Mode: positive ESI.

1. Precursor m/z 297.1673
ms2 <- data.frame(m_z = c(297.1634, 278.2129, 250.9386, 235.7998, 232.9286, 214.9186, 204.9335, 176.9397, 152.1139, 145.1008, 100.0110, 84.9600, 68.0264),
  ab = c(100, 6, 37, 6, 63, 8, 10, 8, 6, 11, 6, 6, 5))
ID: Reads as inorganic or metal-containing ion. It comes off at 274 s.

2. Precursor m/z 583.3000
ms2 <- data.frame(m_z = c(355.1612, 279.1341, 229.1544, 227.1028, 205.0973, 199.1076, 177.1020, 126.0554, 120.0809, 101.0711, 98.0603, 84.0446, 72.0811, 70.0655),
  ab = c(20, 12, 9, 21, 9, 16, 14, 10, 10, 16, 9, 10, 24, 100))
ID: Small ions: 126.0554 C6H8NO2+, 120.0809 C8H10N+, 101.0711 C4H9N2O+, 98.0603 C5H8NO+, 84.0446 C4H6NO+, 72.0811 C4H10N+, 70.0655 C4H8N+. Candidate ion formulas, none certain: C25H48N2O11P+ (score 0.10, explains 97%). It comes off at 194 s.

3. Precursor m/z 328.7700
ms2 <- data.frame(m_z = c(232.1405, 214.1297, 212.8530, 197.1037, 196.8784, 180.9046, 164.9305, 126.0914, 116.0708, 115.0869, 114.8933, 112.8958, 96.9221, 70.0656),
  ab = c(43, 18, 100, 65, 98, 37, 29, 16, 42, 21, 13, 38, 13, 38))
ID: Small ions: 126.0914 C7H12NO+, 116.0708 C5H10NO2+, 115.0869 C5H11N2O+, 70.0656 C4H8N+. It comes off at 17 s.

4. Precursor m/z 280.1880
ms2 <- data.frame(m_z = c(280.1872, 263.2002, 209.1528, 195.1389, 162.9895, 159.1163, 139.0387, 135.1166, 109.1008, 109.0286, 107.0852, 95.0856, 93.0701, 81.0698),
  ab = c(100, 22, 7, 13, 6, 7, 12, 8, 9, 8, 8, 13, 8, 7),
  assignment = c("C14H27NNaO3+ (precursor)", NA, NA, "C12H19O2+", NA, "C12H15+", NA, "C10H15+", "C8H13+", "C6H5O2+", "C8H11+", "C7H11+", "C7H9+", "C6H9+"))
ID: Likely formula C14H27NO3 ([M+Na]+, ion C14H27NNaO3+). Another ion of the same compound would help confirm this. It comes off at 281 s.

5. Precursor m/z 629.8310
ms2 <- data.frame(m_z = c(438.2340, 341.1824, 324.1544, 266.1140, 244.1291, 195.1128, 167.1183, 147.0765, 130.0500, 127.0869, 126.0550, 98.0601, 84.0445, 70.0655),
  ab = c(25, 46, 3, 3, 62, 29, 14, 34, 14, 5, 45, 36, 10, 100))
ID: Small ions: 167.1183 C9H15N2O+, 147.0765 C5H11N2O3+, 130.0500 C5H8NO3+, 126.0550 C6H8NO2+, 98.0601 C5H8NO+, 84.0445 C4H6NO+, 70.0655 C4H8N+. It comes off at 35 s.

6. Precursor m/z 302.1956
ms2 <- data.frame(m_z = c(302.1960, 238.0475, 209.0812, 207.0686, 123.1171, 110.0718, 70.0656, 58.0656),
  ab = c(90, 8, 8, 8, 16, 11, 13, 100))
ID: Small ions: 123.1171 C9H15+, 110.0718 C5H8N3+, 70.0656 C4H8N+, 58.0656 C3H8N+. Candidate ion formulas, none certain: C15H28NO5+ (score 0.19, explains 60%). It comes off at 76 s.

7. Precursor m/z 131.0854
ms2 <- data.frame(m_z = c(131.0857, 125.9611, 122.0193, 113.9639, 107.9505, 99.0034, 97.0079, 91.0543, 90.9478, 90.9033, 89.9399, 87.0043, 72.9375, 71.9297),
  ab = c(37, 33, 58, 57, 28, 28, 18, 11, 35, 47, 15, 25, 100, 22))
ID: Best ion formula, uncertain: C10H11+. Some main peaks are unassigned, so the spectrum may be mixed. It comes off at 260 s.

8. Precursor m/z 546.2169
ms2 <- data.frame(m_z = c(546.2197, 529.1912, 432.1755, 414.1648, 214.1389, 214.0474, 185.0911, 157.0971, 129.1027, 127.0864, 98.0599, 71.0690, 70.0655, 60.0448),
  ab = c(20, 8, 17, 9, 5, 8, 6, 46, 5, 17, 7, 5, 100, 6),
  assignment = c("C23H33N5NaO9+ (precursor)", "C23H30N4NaO9+", NA, NA, NA, "C10H9NNaO3+", NA, "C7H13N2O2+", "C6H13N2O+", "C6H11N2O+", "C5H8NO+", NA, "C4H8N+", "C2H6NO+"))
ID: Tentatively CC(C)CC(NC(=O)C(N)Cc1ccc(O)cc1)C(=O)NC(CC(=O)O)C(=O)NC(CC(N)=O)C(=O)O or a related isomer (C23H33N5O9, [M+Na]+). Class: Polypeptides. Another ion of the same compound would help confirm this. It comes off at 41 s.

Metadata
Species: Homo sapiens
Mass spectrometer: Q Exactive
Study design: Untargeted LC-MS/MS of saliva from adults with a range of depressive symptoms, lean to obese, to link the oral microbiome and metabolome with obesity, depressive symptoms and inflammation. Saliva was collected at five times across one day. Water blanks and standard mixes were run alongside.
Material: saliva
Extract: 80% methanol
Time: 12:00 h
Dataset: SEED - Saliva Dataset
Accession: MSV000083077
